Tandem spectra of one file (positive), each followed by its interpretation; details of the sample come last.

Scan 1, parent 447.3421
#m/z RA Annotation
259.165 6 C15H24NaO2+
329.243 11 C20H34NaO2+
347.254 40 C20H36NaO3+
359.254 63 C21H36NaO3+ loss of C5H12O
417.331 5 C25H46NaO3+ loss of CH2O
429.332 19 C26H46NaO3+ loss of H2O
447.342 100 C26H48NaO4+ (precursor)
Assignment: Tentative composition C26H48NaO4+. This scan alone may not settle the call. tR 19.7 min.
Ranked candidates for C26H48O4 [M+Na]+: DINCH, CC(C)CCCCCCOC(=O)C1CCCCC1C(=O)OCCCCCCC(C)C: 0.10 | none of these: 0.90

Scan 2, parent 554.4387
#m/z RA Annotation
104.070 12 C4H10NO2+
295.189 58 C17H27O4+
324.216 13 C18H30NO4+
354.226 15 C19H32NO5+
368.242 3
372.236 100 C19H34NO6+
554.439 100 C32H60NO6+ (precursor)
Assignment: Tentative composition C32H60NO6+. This scan alone may not settle the call. tR 19.9 min.

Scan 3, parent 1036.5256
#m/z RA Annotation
227.107 11
265.208 5
327.183 7
511.299 29 C38H39O+
549.308 100
569.223 4
793.248 25
794.191 4
795.453 95 C35H71O19+
833.476 93 C41H71NO16+•
843.721 4
895.703 3
915.334 4
962.648 4
990.316 3
1000.591 3
1001.564 9
1006.453 9
1018.554 19
1019.621 20
Assignment: Tentative composition C49H82NO22+. This scan alone may not settle the call. tR 19.7 min.

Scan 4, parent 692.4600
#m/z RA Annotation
184.060 32 C8H10NO4+
235.049 13
291.192 23 C16H25N3O2+•
299.199 5 C20H27O2+
335.267 16 C20H35N2O2+
507.367 5 C30H51O6+
549.316 10 C32H43N3O5+•
551.482 6
562.534 6
563.322 18 C34H45NO6+•
581.300 5
586.356 6
619.404 10
631.425 5
632.397 21
633.445 8
637.386 9
656.353 6
657.563 10
662.414 11 C39H56N3O6+ loss of C2H6
674.443 38
675.436 100 C41H59N2O6+ loss of NH3
Assignment: Likely formula C41H61N3O6 ([M+H]+, ion C41H62N3O6+). tR 19.9 min.

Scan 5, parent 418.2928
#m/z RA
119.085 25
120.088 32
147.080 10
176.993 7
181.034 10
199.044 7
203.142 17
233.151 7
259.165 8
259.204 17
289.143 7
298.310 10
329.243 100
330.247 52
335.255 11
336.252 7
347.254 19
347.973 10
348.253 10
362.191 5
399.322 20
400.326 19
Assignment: Tentative composition C25H40NO4+. This scan alone may not settle the call. tR 19.8 min.

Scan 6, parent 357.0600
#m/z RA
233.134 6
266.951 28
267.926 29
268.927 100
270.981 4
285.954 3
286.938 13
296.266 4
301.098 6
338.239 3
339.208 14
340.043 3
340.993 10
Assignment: Reads as inorganic or metal-containing ion. This scan alone may not settle the call. tR 19.7 min.

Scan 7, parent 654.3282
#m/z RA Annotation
184.072 5 C5H15NO4P+
393.084 4
525.179 28 C25H35O8P2+
581.240 100 C29H43O8P2+ loss of C4H11N
637.301 24 C33H51O8P2+ loss of NH3
Assignment: Tentative composition C33H54NO8P2+. tR 19.6 min.
Ranked candidates for C33H50O8P2 [M+NH4]+: CC(C)(C)c1ccc(OP2(=O)OCC3(CO2)COP(=O)(Oc2ccc(C(C)(C)C)cc2C(C)(C)C)OC3)c(C(C)(C)C)c1: 0.33 | none of these: 0.67

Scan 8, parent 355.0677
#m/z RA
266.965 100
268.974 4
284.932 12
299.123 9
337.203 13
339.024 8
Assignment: Reads as inorganic or metal-containing ion. This scan alone may not settle the call. tR 19.6 min.

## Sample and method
Source: Homo sapiens
MS platform: LTQ Orbitrap Velos
Preparation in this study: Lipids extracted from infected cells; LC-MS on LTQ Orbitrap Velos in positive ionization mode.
Material: cells
Strain: 2B4
Time: 60 h post-infection
Dose: MOI 5
Method: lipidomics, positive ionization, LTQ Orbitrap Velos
Treatment: icSARS-CoV delta ORF6 mutant infection
Study: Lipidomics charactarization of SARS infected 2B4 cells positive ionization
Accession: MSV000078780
